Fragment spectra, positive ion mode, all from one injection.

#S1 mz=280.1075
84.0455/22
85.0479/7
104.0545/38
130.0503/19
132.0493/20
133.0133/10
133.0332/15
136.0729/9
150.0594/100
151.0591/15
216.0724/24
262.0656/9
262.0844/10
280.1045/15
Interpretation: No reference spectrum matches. No confident formula. By mass alone: 130.0503 C5H8NO3+, 84.0455 C4H6NO+. RT = 37 s

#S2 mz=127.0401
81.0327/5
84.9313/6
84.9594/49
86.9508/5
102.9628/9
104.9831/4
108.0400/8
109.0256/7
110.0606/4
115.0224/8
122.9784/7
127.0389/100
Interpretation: Best ion formula, uncertain: C6H7O3+. RT = 43 s

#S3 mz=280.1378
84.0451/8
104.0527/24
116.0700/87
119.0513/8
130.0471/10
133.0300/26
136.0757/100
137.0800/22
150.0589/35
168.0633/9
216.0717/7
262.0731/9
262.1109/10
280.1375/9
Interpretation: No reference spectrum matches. Formula candidates: C15H22NO2S+ (score 0.29, explains 49%). By mass alone: 116.0700 C5H10NO2+, 84.0451 C4H6NO+. RT = 45 s

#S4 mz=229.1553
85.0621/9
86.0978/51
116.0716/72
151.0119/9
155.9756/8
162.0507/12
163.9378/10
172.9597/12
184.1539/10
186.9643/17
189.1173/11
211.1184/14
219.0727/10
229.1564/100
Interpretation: Tentatively H-Ile-Pro-OH, CCC(C)C(N)C(=O)N1CCCC1C(=O)O or a related isomer (C11H20N2O3, [M+H]+). RT = 48 s

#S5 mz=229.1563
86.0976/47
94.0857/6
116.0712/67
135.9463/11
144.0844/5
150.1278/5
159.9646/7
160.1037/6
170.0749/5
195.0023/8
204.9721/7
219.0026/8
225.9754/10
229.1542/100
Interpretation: Ion C11H21N2O3+, likely [M+H]+ of C11H20N2O3; structure open. Likely class: Carboxylic acids and derivatives. This scan alone may not settle the call. RT = 49 s.
Peak assignments: 86.0976 C5H12N+; 116.0712 C5H10NO2+; 150.1278 C10H16N+ (CH5NO3 lost); 229.1542 precursor
Candidates for C11H20N2O3 [M+H]+, with the chance of each: H-Ile-Pro-OH, CCC(C)C(N)C(=O)N1CCCC1C(=O)O (0.16); Leucylproline, CC(C)CC(N)C(=O)N1CCCC1C(=O)O (0.11); none of these (0.73)

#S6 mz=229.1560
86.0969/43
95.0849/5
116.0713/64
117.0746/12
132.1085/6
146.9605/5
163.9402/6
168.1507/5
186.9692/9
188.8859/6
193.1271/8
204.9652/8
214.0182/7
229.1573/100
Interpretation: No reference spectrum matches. Formula candidates: C11H21N2O3+ (score 0.20, explains 36%). By mass alone: 116.0713 C5H10NO2+, 86.0969 C5H12N+. RT = 50 s

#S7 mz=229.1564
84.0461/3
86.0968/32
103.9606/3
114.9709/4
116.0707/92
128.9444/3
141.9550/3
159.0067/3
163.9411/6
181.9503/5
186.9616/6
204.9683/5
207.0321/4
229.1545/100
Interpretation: Best ion formula, uncertain: C11H21N2O3+. Likely class: Carboxylic acids and derivatives. RT = 51 s.
Peak assignments: 86.0968 C5H12N+; 116.0707 C5H10NO2+; 229.1545 precursor
Candidates for C11H20N2O3 [M+H]+, with the chance of each: H-Ile-Pro-OH, CCC(C)C(N)C(=O)N1CCCC1C(=O)O (0.16); none of these (0.84)

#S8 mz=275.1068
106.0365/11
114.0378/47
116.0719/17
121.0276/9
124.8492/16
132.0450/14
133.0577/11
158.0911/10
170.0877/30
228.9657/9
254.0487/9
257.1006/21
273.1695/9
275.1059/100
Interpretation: Ion formula C11H19N2O4S+; adduct and structure open. This scan alone may not settle the call. RT = 52 s

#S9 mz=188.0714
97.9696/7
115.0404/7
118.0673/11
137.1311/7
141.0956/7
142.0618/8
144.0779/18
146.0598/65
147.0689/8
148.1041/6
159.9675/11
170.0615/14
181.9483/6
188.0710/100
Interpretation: Ion formula C11H10NO2+; adduct and structure open. RT = 54 s

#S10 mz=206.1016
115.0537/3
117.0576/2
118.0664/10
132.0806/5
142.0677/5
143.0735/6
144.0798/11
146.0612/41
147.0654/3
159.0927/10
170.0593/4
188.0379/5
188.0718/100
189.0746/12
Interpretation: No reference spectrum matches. No confident formula. By mass alone: 132.0806 C9H10N+, 118.0664 C8H8N+. RT = 56 s

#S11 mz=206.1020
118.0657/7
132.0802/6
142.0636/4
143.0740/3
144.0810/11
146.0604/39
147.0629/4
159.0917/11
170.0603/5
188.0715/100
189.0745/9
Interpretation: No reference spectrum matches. No confident formula. By mass alone: 144.0810 C10H10N+, 118.0657 C8H8N+. RT = 57 s

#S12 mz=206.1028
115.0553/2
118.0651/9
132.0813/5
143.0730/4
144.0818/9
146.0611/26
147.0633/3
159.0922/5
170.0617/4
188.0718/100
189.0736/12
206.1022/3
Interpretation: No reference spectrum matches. No confident formula. RT = 60 s

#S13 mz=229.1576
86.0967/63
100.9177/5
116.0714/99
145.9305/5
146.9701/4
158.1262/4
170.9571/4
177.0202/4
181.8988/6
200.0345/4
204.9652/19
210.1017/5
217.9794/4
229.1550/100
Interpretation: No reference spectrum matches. No confident formula. RT = 62 s

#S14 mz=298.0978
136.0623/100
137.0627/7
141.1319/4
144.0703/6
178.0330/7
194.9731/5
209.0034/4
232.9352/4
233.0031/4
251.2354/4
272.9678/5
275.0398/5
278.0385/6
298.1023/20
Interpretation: Tentatively 5'-methylthioadenosine, CSCC1OC(n2cnc3c(N)ncnc32)C(O)C1O (C11H15N5O3S, [M+H]+). RT = 65 s.
Peak assignments: 136.0623 C5H6N5+; 178.0330 C9H8NOS+; 209.0034 C8H5N2O3S+ (C3H11N3 lost)
Candidates for C11H15N5O3S [M+H]+, with the chance of each: 5'-methylthioadenosine, CSCC1OC(n2cnc3c(N)ncnc32)C(O)C1O (0.58); none of these (0.42)

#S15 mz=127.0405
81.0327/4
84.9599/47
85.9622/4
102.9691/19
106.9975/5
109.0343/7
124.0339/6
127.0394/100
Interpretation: Reads as inorganic or metal-containing ion. RT = 84 s

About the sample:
Organism or sample type: Homo sapiens
Instrument: impact
This injection: method: C18 reverse phase, ESI positive, Maxis Impact HD; extract: ethanol-water (9:1); time: day 2; clinical group: healthy; material: feces
Study: Malawi Legume Study
Repository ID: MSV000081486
